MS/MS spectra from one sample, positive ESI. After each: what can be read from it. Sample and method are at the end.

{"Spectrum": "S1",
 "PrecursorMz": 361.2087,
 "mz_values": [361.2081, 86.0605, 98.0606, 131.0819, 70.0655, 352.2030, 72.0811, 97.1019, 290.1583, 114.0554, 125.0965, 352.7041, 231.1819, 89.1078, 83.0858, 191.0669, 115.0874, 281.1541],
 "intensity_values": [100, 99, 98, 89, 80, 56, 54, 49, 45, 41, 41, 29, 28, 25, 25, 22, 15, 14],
 "assignment": ["C15H29N4O6+ precursor", "C4H8NO+", "C5H8NO+", "C5H11N2O2+", "C4H8N+", "", "C4H10N+", "C7H13+", "", "C5H8NO2+", "C8H13O+", "", "C10H23N4O2+", "C4H13N2+", "C6H11+", "C6H11N2O5+", "C5H11N2O+", ""]}
Result: Best ion formula, uncertain: C15H29N4O6+. The call may need more than this one scan. Retention 208 s.
Ranked candidates for C15H28N4O6 [M+H]+: Ile-Gln-Thr, CCC(C)C(N)C(=O)NC(CCC(N)=O)C(=O)NC(C(=O)O)C(C)O 0.15; Leu-Gln-Thr, CC(C)CC(N)C(=O)NC(CCC(N)=O)C(=O)NC(C(=O)O)C(C)O 0.05; other 0.80

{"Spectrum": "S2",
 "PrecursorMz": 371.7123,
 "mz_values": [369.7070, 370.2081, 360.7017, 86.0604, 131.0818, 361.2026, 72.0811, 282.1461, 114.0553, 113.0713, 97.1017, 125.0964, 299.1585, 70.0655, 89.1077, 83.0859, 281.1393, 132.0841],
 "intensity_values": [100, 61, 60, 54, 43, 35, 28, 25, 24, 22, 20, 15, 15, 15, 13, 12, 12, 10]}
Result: Low-mass fragments fit 114.0553 C5H8NO2+, 113.0713 C5H9N2O+, 97.1017 C7H13+, 89.1077 C4H13N2+, 86.0604 C4H8NO+, 83.0859 C6H11+, 72.0811 C4H10N+, 70.0655 C4H8N+. Retention 209 s.

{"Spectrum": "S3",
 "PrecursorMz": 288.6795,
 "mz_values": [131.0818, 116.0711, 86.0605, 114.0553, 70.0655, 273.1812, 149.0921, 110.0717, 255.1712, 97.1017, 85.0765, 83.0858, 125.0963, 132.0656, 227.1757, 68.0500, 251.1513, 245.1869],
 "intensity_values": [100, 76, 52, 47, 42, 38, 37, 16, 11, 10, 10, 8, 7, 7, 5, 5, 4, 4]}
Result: Low-mass fragments fit 86.0605 C4H8NO+, 85.0765 C4H9N2+, 83.0858 C6H11+, 70.0655 C4H8N+, 68.0500 C4H6N+. Possible markers: 70.0655 (proline immonium). Retention 209 s.

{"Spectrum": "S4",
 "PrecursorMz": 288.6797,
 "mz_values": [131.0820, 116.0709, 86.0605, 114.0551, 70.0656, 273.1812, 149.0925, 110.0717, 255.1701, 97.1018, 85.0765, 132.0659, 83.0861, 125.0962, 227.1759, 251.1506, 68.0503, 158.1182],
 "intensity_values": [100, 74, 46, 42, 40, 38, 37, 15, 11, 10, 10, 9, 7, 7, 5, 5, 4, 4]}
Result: Low-mass fragments fit 86.0605 C4H8NO+, 85.0765 C4H9N2+, 83.0861 C6H11+, 70.0656 C4H8N+. Possible markers: 70.0656 (proline immonium). Retention 210 s.

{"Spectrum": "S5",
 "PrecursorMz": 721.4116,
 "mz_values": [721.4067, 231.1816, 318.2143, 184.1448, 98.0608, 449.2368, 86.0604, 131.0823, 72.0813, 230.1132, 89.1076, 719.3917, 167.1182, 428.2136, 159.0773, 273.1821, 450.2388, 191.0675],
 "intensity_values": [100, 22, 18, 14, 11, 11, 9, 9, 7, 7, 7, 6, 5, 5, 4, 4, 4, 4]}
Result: Low-mass fragments fit 89.1076 C4H13N2+, 86.0604 C4H8NO+, 72.0813 C4H10N+. Retention 211 s.

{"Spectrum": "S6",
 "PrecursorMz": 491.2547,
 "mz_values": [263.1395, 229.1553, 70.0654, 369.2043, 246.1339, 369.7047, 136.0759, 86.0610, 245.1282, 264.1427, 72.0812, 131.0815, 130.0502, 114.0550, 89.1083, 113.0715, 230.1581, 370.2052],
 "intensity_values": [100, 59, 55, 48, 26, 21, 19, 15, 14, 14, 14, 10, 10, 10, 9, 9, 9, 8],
 "assignment": ["C14H19N2O3+", "C11H21N2O3+", "C4H8N+", "", "C11H20NO5+", "", "C8H10NO+", "C4H8NO+", "C14H17N2O2+", "", "C4H10N+", "C5H11N2O2+", "C5H8NO3+", "C5H8NO2+", "C4H13N2+", "C5H9N2O+", "", ""]}
Result: Tentatively CCC(C)C(NC(=O)C(N)CC(=O)O)C(=O)N1CCCC1C(=O)NC(Cc1ccccc1)C(=O)O or a related isomer (C24H34N4O7, [M+H]+). Retention 212 s.
Ranked candidates for C24H34N4O7 [M+H]+: CC(C)C(NC(=O)C(N)CCC(=O)O)C(=O)N1CCCC1C(=O)NC(Cc1ccccc1)C(=O)O (in silico) 0.10; CCC(C)C(NC(=O)C(N)CC(=O)O)C(=O)N1CCCC1C(=O)NC(Cc1ccccc1)C(=O)O 0.05; CC(C)C(N)C(=O)NC(CCC(=O)O)C(=O)N1CCCC1C(=O)NC(Cc1ccccc1)C(=O)O (in silico) 0.04; other 0.81

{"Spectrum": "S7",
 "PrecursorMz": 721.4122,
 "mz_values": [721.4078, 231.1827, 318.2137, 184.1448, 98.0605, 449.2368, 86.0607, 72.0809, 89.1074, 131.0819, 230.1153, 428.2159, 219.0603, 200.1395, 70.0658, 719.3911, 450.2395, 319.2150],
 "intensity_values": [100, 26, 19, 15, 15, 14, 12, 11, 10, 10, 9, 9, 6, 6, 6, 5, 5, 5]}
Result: Low-mass fragments fit 89.1074 C4H13N2+, 86.0607 C4H8NO+, 72.0809 C4H10N+, 70.0658 C4H8N+. Possible markers: 70.0658 (proline immonium). Retention 212 s.

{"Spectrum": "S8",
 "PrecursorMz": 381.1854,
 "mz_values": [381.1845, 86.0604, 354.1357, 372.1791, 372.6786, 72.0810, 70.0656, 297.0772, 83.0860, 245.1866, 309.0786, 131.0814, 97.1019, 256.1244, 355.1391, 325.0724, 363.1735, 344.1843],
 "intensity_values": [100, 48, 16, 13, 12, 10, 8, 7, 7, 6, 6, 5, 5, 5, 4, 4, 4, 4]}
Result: Low-mass fragments fit 97.1019 C7H13+, 86.0604 C4H8NO+, 83.0860 C6H11+, 72.0810 C4H10N+, 70.0656 C4H8N+. Possible markers: 70.0656 (proline immonium). Retention 213 s.

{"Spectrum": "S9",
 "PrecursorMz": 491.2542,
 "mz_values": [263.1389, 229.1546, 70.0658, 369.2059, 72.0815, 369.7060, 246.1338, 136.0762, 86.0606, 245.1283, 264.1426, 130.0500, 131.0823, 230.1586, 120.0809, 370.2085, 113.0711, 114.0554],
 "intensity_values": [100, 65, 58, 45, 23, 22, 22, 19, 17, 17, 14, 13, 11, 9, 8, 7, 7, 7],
 "assignment": ["C14H19N2O3+", "C11H21N2O3+", "C4H8N+", "", "C4H10N+", "", "C11H20NO5+", "C8H10NO+", "C4H8NO+", "C14H17N2O2+", "", "C5H8NO3+", "C5H11N2O2+", "", "C8H10N+", "", "C5H9N2O+", "C5H8NO2+"]}
Result: Tentatively CCC(C)C(NC(=O)C(N)CC(=O)O)C(=O)N1CCCC1C(=O)NC(Cc1ccccc1)C(=O)O or a related isomer (C24H34N4O7, [M+H]+). Retention 213 s.
Ranked candidates for C24H34N4O7 [M+H]+: CC(C)C(NC(=O)C(N)CCC(=O)O)C(=O)N1CCCC1C(=O)NC(Cc1ccccc1)C(=O)O (in silico) 0.10; CCC(C)C(NC(=O)C(N)CC(=O)O)C(=O)N1CCCC1C(=O)NC(Cc1ccccc1)C(=O)O 0.05; CC(C)C(N)C(=O)NC(CCC(=O)O)C(=O)N1CCCC1C(=O)NC(Cc1ccccc1)C(=O)O (in silico) 0.04; other 0.81

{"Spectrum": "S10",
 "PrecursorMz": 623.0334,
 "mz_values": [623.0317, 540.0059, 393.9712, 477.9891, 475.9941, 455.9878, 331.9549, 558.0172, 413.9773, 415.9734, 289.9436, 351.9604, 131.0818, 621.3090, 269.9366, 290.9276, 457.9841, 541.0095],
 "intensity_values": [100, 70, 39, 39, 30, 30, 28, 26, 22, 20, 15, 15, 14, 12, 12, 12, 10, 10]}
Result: Unassigned. Retention 213 s.

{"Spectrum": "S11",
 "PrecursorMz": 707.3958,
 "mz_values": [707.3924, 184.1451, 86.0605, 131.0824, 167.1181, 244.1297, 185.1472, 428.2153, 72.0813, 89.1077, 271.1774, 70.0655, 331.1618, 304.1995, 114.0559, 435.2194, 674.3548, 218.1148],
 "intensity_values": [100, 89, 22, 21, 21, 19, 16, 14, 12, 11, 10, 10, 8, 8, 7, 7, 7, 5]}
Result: Low-mass fragments fit 114.0559 C5H8NO2+, 89.1077 C4H13N2+, 86.0605 C4H8NO+, 72.0813 C4H10N+, 70.0655 C4H8N+. Retention 213 s.

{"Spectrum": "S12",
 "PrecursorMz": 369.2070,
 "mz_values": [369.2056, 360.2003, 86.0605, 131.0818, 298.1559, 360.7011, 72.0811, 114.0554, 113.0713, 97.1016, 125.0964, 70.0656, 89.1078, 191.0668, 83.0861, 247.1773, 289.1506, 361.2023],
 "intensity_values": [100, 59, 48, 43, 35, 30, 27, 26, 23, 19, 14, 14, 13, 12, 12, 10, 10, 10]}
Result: Low-mass fragments fit 114.0554 C5H8NO2+, 113.0713 C5H9N2O+, 97.1016 C7H13+, 89.1078 C4H13N2+, 86.0605 C4H8NO+, 83.0861 C6H11+, 72.0811 C4H10N+, 70.0656 C4H8N+. Possible markers: 70.0656 (proline immonium). Retention 214 s.

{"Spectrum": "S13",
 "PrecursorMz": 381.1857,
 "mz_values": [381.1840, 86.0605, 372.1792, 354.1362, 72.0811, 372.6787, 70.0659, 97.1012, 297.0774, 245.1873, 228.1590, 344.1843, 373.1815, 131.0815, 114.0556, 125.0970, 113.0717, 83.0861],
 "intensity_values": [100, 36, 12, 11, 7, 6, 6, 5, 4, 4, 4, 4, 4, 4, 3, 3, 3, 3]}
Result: Low-mass fragments fit 125.0970 C8H13O+, 114.0556 C5H8NO2+, 113.0717 C5H9N2O+, 97.1012 C7H13+, 86.0605 C4H8NO+, 83.0861 C6H11+, 72.0811 C4H10N+, 70.0659 C4H8N+. Possible markers: 70.0659 (proline immonium). Retention 214 s.

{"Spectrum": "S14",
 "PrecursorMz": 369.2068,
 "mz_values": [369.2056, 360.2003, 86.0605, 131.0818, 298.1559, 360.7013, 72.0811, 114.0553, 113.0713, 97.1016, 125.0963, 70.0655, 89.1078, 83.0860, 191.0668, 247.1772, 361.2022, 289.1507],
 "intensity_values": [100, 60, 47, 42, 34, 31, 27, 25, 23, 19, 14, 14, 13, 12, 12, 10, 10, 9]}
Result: Low-mass fragments fit 114.0553 C5H8NO2+, 113.0713 C5H9N2O+, 97.1016 C7H13+, 89.1078 C4H13N2+, 86.0605 C4H8NO+, 83.0860 C6H11+, 72.0811 C4H10N+, 70.0655 C4H8N+. Possible markers: 70.0655 (proline immonium). Retention 215 s.

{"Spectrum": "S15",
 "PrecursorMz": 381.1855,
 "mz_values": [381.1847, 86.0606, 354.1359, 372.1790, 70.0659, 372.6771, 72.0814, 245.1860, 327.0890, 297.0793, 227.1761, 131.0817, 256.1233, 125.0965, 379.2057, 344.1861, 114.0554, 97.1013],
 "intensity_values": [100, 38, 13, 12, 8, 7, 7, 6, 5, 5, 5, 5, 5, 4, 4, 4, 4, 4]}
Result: Low-mass fragments fit 114.0554 C5H8NO2+, 97.1013 C7H13+, 86.0606 C4H8NO+, 72.0814 C4H10N+, 70.0659 C4H8N+. Possible markers: 70.0659 (proline immonium). Retention 216 s.

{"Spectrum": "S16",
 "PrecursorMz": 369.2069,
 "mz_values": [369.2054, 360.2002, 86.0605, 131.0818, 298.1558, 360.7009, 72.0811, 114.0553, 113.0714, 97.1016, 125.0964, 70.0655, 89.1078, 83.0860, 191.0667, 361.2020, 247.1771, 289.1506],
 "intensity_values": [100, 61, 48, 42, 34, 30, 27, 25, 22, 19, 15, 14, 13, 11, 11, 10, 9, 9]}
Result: Low-mass fragments fit 114.0553 C5H8NO2+, 113.0714 C5H9N2O+, 97.1016 C7H13+, 89.1078 C4H13N2+, 86.0605 C4H8NO+, 83.0860 C6H11+, 72.0811 C4H10N+, 70.0655 C4H8N+. Possible markers: 70.0655 (proline immonium). Retention 217 s.

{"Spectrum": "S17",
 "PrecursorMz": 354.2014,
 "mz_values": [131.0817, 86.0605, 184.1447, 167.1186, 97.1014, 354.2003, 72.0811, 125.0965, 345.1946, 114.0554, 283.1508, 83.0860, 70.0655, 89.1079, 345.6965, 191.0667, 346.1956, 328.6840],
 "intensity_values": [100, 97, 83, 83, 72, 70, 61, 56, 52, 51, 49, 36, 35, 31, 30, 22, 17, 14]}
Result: Low-mass fragments fit 114.0554 C5H8NO2+, 97.1014 C7H13+, 89.1079 C4H13N2+, 86.0605 C4H8NO+, 83.0860 C6H11+, 72.0811 C4H10N+, 70.0655 C4H8N+. Possible markers: 70.0655 (proline immonium). Retention 217 s.

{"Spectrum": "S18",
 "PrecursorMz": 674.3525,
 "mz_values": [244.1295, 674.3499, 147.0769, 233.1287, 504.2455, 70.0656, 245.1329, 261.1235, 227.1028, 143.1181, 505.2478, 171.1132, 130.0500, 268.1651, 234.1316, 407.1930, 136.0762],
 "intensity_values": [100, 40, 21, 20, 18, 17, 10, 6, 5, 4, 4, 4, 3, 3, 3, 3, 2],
 "assignment": ["", "C32H48N7O9+ precursor", "C5H11N2O3+", "C13H17N2O2+", "", "C4H8N+", "", "C14H17N2O3+", "", "C7H15N2O+", "", "C8H15N2O2+", "", "", "", "", ""]}
Result: Tentatively CC(N)C(=O)NC(C(=O)N1CCCC1C(=O)NC(Cc1ccc(O)cc1)C(=O)N1CCCC1C(=O)NC(CCC(N)=O)C(=O)O)C(C)C or a related isomer (C32H47N7O9, [M+H]+). Retention 218 s.
Ranked candidates for C32H47N7O9 [M+H]+: CC(N)C(=O)NC(C(=O)N1CCCC1C(=O)NC(Cc1ccc(O)cc1)C(=O)N1CCCC1C(=O)NC(CCC(N)=O)C(=O)O)C(C)C 0.51; other 0.49

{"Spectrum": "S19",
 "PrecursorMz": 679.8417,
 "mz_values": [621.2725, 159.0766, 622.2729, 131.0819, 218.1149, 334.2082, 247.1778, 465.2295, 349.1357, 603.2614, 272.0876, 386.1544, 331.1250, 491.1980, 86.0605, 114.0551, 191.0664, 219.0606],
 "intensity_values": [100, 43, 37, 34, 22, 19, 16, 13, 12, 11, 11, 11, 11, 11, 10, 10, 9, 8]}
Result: Low-mass fragments fit 114.0551 C5H8NO2+, 86.0605 C4H8NO+. Retention 219 s.

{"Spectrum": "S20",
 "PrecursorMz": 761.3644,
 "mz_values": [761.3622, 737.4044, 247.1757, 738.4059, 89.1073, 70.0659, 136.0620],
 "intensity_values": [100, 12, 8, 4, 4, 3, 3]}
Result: Low-mass fragments fit 89.1073 C4H13N2+, 70.0659 C4H8N+. Possible markers: 70.0659 (proline immonium). Retention 219 s.

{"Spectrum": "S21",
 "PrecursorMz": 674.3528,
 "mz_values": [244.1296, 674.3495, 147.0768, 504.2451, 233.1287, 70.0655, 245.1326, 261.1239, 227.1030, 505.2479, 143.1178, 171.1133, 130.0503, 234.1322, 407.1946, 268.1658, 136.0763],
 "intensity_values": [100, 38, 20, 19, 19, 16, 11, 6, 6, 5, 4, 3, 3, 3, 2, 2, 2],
 "assignment": ["", "C32H48N7O9+ precursor", "C5H11N2O3+", "", "C13H17N2O2+", "C4H8N+", "", "C14H17N2O3+", "", "", "", "", "", "", "", "", ""]}
Result: Tentatively CC(N)C(=O)NC(C(=O)N1CCCC1C(=O)NC(Cc1ccc(O)cc1)C(=O)N1CCCC1C(=O)NC(CCC(N)=O)C(=O)O)C(C)C or a related isomer (C32H47N7O9, [M+H]+). Retention 221 s.
Ranked candidates for C32H47N7O9 [M+H]+: CC(N)C(=O)NC(C(=O)N1CCCC1C(=O)NC(Cc1ccc(O)cc1)C(=O)N1CCCC1C(=O)NC(CCC(N)=O)C(=O)O)C(C)C 0.51; other 0.49

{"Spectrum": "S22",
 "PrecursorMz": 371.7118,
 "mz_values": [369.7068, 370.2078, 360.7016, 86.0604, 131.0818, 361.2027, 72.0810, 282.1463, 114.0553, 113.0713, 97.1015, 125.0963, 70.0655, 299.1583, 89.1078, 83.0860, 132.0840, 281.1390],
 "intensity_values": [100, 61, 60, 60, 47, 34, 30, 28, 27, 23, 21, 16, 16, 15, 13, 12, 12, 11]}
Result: Low-mass fragments fit 114.0553 C5H8NO2+, 113.0713 C5H9N2O+, 97.1015 C7H13+, 89.1078 C4H13N2+, 86.0604 C4H8NO+, 83.0860 C6H11+, 72.0810 C4H10N+, 70.0655 C4H8N+. Possible markers: 70.0655 (proline immonium). Retention 222 s.

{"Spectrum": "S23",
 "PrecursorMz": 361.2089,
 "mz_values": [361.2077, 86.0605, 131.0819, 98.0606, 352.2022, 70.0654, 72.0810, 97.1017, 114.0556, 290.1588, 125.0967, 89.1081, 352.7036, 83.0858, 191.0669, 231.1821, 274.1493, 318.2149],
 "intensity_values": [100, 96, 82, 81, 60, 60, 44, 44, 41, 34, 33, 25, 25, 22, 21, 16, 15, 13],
 "assignment": ["C15H29N4O6+ precursor", "C4H8NO+", "C5H11N2O2+", "C5H8NO+", "", "C4H8N+", "C4H10N+", "C7H13+", "C5H8NO2+", "", "C8H13O+", "C4H13N2+", "", "C6H11+", "C6H11N2O5+", "C10H23N4O2+", "", ""]}
Result: Best ion formula, uncertain: C15H29N4O6+. The call may need more than this one scan. Retention 223 s.

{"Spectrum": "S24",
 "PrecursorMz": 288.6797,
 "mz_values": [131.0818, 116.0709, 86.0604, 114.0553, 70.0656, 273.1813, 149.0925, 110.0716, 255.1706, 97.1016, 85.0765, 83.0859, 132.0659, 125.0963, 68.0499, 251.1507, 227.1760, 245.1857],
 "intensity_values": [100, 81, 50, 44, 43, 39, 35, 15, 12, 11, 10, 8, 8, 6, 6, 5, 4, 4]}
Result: Low-mass fragments fit 86.0604 C4H8NO+, 85.0765 C4H9N2+, 83.0859 C6H11+, 70.0656 C4H8N+, 68.0499 C4H6N+. Possible markers: 70.0656 (proline immonium). Retention 223 s.

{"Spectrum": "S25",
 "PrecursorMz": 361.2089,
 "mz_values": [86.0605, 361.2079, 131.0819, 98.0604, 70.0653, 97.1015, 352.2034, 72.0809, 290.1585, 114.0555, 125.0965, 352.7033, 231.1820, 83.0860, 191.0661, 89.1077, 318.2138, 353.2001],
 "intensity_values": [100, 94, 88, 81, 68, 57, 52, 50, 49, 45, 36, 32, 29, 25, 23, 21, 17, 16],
 "assignment": ["C4H8NO+", "C15H29N4O6+ precursor", "C5H11N2O2+", "C5H8NO+", "C4H8N+", "C7H13+", "", "C4H10N+", "", "C5H8NO2+", "C8H13O+", "", "C10H23N4O2+", "C6H11+", "C6H11N2O5+", "C4H13N2+", "", ""]}
Result: Best ion formula, uncertain: C15H29N4O6+. The call may need more than this one scan. Retention 224 s.

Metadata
Species: Burkholderia cenocepacia
Mass spectrometer: impact II
This injection: medium: M9 minimal medium; strain: K56-2; genotype: wild type; extract: C18 SPE; method: positive mode, impact II
Title: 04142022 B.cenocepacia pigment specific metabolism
